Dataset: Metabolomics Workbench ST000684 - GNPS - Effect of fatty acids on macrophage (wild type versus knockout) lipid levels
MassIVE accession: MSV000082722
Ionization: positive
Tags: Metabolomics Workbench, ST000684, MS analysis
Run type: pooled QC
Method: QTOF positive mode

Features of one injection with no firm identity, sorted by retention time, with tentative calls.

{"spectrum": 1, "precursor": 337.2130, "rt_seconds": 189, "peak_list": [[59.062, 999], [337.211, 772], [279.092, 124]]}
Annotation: Composition C18H29N2O4+; not identified further. Another ion of the same compound would help confirm this. Some main peaks are unassigned, so the spectrum may be mixed.

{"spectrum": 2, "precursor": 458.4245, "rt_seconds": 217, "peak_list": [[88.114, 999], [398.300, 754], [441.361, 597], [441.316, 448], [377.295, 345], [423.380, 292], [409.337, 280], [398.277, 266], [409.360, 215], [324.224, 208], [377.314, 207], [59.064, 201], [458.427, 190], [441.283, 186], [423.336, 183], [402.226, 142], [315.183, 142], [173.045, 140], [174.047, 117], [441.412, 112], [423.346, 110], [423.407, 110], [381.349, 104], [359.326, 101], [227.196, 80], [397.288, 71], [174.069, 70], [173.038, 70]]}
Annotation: Formula: undetermined. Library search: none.

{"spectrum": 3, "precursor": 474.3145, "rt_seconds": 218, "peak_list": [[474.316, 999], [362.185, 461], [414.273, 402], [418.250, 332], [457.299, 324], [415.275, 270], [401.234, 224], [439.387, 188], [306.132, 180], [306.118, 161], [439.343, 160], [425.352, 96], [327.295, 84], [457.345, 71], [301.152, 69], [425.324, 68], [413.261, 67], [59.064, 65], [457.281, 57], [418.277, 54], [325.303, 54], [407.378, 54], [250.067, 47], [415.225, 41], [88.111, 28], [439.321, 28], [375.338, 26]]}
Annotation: Mass differences fit C4H8 to 418.250. Small ions: 88.111 C5H14N+. Formula: undetermined. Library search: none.

{"spectrum": 4, "precursor": 574.4857, "rt_seconds": 220, "peak_list": [[279.159, 999, "C16H23O4+"], [574.477, 660, "C36H64NO4+ precursor"], [557.458, 584, "C36H61O4+ (NH3 lost)"], [149.022, 536], [205.085, 372, "C12H13O3+"], [539.442, 124, "C36H59O3+ (H2O + NH3 lost)"], [279.232, 106, "C18H31O2+"], [277.214, 92, "C18H29O2+"], [473.365, 55]]}
Annotation: Ion formula probably C36H64NO4+. (p = 0.65)

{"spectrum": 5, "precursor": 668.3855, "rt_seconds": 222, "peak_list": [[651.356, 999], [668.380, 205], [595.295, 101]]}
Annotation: Mass differences fit NH3 to 651.356. Candidate ion formulas, none certain: C44H50N3O3+ (score 0.20, explains 100%). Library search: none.

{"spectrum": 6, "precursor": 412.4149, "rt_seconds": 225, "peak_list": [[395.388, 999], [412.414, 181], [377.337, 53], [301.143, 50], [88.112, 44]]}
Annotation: Mass differences fit NH3 to 395.388. Candidate ion formulas, none certain: C26H54NO2+ (score 0.76, explains 39%). If right, neutral C26H53NO2, [M+H]+. Assuming C26H54NO2+: fragments: 395.388 C26H51O2+, 88.112 C5H14N+. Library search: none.

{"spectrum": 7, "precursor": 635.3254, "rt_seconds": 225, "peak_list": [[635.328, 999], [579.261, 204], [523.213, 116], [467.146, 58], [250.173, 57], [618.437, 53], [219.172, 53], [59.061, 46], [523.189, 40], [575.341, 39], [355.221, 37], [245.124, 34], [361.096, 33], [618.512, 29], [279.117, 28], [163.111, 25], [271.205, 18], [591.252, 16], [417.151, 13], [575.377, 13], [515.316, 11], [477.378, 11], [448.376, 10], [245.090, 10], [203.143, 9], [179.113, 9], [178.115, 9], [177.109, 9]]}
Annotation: Mass differences fit C4H8 to 579.261. Small ions: 59.061 C2H7N2+. Formula: undetermined. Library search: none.

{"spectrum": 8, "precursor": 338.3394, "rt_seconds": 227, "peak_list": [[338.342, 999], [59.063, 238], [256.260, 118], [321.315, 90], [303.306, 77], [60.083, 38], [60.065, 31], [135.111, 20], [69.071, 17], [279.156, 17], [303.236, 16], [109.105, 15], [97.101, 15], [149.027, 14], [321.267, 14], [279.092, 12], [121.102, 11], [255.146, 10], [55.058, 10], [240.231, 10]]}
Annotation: Small ions: 135.111 C5H15N2O2+, 97.101 C7H13+. Formula: undetermined. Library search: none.

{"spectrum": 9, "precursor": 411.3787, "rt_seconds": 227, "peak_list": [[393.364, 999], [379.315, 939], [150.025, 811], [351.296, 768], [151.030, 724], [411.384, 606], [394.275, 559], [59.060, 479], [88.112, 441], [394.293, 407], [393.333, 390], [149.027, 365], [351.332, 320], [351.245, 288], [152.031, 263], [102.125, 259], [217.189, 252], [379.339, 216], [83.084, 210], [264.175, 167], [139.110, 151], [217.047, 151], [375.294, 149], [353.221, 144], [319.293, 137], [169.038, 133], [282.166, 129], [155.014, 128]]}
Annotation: Small ions: 88.112 C5H14N+, 59.060 C2H7N2+. Formula: undetermined. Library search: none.

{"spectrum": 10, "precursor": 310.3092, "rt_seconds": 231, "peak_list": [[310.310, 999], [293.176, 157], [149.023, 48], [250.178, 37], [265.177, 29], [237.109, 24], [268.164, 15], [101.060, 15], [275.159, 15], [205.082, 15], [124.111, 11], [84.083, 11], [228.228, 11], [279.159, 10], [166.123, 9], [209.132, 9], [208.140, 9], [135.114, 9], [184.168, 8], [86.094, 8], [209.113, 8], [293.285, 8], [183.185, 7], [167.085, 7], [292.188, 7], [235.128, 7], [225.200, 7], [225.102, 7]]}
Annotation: Small ions: 101.060 C5H9O2+. Formula: undetermined. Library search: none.

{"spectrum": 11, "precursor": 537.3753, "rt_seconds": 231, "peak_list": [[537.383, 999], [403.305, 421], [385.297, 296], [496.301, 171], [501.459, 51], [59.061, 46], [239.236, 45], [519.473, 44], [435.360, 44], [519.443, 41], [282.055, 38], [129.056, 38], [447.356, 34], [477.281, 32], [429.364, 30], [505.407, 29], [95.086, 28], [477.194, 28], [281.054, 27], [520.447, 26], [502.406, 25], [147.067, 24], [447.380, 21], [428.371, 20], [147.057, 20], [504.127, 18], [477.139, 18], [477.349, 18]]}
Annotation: Small ions: 95.086 C7H11+, 59.061 C2H7N2+. Formula: undetermined. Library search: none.

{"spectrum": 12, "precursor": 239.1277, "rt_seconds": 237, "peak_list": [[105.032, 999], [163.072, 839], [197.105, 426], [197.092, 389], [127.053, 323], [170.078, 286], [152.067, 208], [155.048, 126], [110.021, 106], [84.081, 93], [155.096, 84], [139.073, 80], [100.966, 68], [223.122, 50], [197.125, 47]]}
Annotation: Small ions: 84.081 C5H10N+. Formula: undetermined. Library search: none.

{"spectrum": 13, "precursor": 456.3665, "rt_seconds": 240, "peak_list": [[439.342, 999, "C26H47O5+ (NH3 lost)"], [456.370, 758, "C26H50NO5+ precursor"], [415.273, 740], [351.323, 358, "C23H43O2+ (C3H7NO3 lost)"], [333.313, 241, "C23H41O+ (C3H9NO4 lost)"], [396.288, 177, "C23H40O5+•"], [407.351, 133], [414.268, 128], [315.305, 126, "C23H39+ (C3H11NO5 lost)"], [361.310, 120, "C24H41O2+ (C2H9NO3 lost)"], [389.339, 113], [421.345, 89], [421.398, 70], [379.320, 65, "C24H43O3+ (C2H7NO2 lost)"], [127.074, 64], [439.390, 56], [395.355, 55], [421.373, 48], [403.398, 47], [88.112, 44], [398.284, 43], [438.424, 42], [189.159, 42]]}
Annotation: Ion C26H50NO5+, likely [M+NH4]+ of C26H46O5; structure open. (p = 0.87).
Structure candidates for C26H46O5 [M+NH4]+, most likely first: CCCCCCCCCCCCCCCCCC=C1CC(CO)(COC(C)=O)OC1=O (23%); something else (77%)

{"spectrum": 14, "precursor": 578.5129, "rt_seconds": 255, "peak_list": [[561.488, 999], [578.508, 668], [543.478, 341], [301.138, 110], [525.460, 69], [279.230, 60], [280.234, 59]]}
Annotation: Candidate ion formulas, none certain: C36H68NO4+ (score 0.72, explains 54%). If right, neutral C36H64O4, [M+NH4]+. Assuming C36H68NO4+: peaks explained: 561.488 C36H65O4+, 543.478 C36H63O3+, 279.230 C18H31O2+. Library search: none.

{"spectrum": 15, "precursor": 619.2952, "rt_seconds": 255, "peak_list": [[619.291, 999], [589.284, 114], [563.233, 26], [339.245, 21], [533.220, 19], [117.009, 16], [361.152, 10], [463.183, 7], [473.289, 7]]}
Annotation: Mass differences fit CH2O to 589.284, C4H8 to 563.233. Formula: undetermined. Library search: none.

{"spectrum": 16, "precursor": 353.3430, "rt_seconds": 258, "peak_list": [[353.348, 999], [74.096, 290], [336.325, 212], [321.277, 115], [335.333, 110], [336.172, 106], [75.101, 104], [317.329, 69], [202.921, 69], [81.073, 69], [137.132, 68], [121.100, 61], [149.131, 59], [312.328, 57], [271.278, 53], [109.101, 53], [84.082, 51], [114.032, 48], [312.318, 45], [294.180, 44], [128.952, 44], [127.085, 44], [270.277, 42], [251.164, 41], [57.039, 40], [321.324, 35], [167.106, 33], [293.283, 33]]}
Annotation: Mass differences fit H2O to 335.333. Small ions: 137.132 C10H17+, 109.101 C8H13+, 74.096 C4H12N+. Formula: undetermined. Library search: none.

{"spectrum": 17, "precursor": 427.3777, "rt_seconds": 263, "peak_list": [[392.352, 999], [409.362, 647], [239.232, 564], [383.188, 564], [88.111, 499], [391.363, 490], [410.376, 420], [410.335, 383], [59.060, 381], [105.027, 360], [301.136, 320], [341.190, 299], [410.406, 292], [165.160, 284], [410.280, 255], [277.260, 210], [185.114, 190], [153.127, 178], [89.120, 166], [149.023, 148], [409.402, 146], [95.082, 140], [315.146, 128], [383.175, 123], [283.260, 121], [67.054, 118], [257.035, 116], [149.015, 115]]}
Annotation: Small ions: 88.111 C5H14N+, 67.054 C5H7+, 59.060 C2H7N2+. Formula: undetermined. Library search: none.

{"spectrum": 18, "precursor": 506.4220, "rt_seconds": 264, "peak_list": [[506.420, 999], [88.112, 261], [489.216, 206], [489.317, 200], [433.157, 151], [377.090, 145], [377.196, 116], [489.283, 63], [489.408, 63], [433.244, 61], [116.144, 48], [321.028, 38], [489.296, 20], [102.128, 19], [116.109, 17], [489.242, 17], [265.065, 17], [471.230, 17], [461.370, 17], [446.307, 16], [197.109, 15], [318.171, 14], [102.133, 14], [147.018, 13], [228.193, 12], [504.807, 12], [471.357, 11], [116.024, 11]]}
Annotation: Small ions: 116.144 C7H18N+, 102.128 C6H16N+, 88.112 C5H14N+. Formula: undetermined. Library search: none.

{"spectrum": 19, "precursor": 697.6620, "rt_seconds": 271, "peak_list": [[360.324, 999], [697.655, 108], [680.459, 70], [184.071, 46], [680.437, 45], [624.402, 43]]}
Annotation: Likely the lipid FA 22:1 amide (C22H43NO, [2M+Na]+). Another ion of the same compound would help confirm this. (p = 0.81)
